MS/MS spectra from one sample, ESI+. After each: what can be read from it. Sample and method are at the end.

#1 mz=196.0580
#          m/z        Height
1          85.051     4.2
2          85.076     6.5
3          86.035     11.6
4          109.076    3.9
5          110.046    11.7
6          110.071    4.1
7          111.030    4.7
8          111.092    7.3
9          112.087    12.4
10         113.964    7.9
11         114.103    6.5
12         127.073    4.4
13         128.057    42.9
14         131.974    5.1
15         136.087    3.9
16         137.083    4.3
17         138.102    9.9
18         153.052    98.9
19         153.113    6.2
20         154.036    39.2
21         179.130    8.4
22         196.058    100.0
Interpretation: Neutral losses: HNCO to 153.052. No formula scored well. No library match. Eluted at 0.5 min.

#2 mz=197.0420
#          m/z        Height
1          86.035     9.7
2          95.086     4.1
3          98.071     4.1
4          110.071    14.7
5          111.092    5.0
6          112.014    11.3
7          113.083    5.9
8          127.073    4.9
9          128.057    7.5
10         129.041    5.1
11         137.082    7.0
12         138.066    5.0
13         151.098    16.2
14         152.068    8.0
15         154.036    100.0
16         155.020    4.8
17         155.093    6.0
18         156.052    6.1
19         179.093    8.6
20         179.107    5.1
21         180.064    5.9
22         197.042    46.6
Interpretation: Neutral losses: HNCO to 154.036. By mass alone: 113.083 C4H9N4+. No formula scored well. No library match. Eluted at 0.5 min.

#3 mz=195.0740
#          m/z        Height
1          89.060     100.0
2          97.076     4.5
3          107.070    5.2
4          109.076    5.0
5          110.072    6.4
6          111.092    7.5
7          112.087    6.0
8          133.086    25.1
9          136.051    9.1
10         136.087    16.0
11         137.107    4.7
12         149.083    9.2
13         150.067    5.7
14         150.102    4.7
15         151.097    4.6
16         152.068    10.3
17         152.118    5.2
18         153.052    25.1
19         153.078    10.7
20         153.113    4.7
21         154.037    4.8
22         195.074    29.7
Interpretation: Neutral losses: HNCO to 152.068. By mass alone: 153.078 C6H9N4O+, 149.083 C7H9N4+, 111.092 C6H11N2+, 89.060 C4H9O2+. Possible markers: 89.060 (polyethylene glycol unit). No formula scored well. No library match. Eluted at 0.5 min.

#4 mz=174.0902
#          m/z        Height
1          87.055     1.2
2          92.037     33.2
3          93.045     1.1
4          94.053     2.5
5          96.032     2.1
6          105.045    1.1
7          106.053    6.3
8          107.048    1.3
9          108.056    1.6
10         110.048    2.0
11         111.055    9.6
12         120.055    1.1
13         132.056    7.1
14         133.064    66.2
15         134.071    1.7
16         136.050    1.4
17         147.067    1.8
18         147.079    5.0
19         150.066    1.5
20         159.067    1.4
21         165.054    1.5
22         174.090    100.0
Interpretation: By mass alone: 132.056 C7H6N3+. No formula scored well. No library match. Eluted at 0.5 min.

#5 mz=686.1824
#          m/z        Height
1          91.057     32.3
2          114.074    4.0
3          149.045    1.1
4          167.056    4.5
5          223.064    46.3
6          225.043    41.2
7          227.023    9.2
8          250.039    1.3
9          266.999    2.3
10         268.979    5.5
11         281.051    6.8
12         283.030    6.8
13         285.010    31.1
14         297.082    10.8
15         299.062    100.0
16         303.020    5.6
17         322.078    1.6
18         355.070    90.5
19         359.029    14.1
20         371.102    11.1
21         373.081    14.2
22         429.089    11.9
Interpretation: Likely siloxane background ion. Confidence 0.95. Eluted at 0.5 min.

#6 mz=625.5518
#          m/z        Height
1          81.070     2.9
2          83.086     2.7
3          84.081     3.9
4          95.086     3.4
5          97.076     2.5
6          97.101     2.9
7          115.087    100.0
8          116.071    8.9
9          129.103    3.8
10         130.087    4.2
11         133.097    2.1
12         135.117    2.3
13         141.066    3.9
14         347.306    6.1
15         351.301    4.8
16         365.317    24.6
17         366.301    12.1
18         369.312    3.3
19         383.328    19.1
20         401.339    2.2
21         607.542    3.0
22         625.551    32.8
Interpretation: C37H73N2O5+; most likely C37H72N2O5 as [M+H]+. No structure assigned. Confidence 0.99. Eluted at 0.6 min.
Annotated peaks: 115.087 = C5H11N2O+ | 116.071 = C5H10NO2+ | 130.087 = C6H12NO2+ | 351.301 = C21H39N2O2+ | 365.317 = C22H41N2O2+ | 366.301 = C22H40NO3+ | 383.328 = C22H43N2O3+ | 625.551 = precursor
Chance of each structure for C37H72N2O5 [M+H]+: Ornithine-containing lipid, CC(C)CCCCCCCCCCCC(=O)OC(CCCCCCCCCCCC(C)C)CC(=O)NC(CCCN)C(=O)O: 0.14 | CCCCCCCCCCCCCCCC(=O)OC(CCCCCCCC)CCCCCCC(=O)NC(CCCN)C(=O)O: 0.04 | none of these: 0.82

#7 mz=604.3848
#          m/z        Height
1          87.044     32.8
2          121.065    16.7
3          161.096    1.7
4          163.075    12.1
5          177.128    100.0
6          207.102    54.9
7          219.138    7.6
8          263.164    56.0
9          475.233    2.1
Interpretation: [M+NH4]+ of C34H50O8, probably Cc1cc(CCC(=O)OCCOCCOCCOC(=O)CCc2cc(C)c(O)c(C(C)(C)C)c2)cc(C(C)(C)C)c1O. Confidence 0.85. Eluted at 0.6 min.
Annotated peaks: 87.044 = C4H7O2+ | 121.065 = C8H9O+ | 163.075 = C10H11O2+ | 177.128 = C12H17O+ | 207.102 = C12H15O3+ | 219.138 = C14H19O2+ | 263.164 = C16H23O3+
Chance of each structure for C34H50O8 [M+NH4]+: Cc1cc(CCC(=O)OCCOCCOCCOC(=O)CCc2cc(C)c(O)c(C(C)(C)C)c2)cc(C(C)(C)C)c1O: 0.85 | none of these: 0.15

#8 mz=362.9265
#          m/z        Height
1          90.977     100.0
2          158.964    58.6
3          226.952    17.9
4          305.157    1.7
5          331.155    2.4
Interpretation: Likely inorganic or metal-containing ion. Confidence 0.80. Eluted at 0.8 min.

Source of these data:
Instrument: Q Exactive
Study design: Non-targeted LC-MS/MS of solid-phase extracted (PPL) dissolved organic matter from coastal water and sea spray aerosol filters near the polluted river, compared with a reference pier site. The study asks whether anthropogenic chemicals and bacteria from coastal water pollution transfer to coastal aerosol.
Run details: run type: blank
Project: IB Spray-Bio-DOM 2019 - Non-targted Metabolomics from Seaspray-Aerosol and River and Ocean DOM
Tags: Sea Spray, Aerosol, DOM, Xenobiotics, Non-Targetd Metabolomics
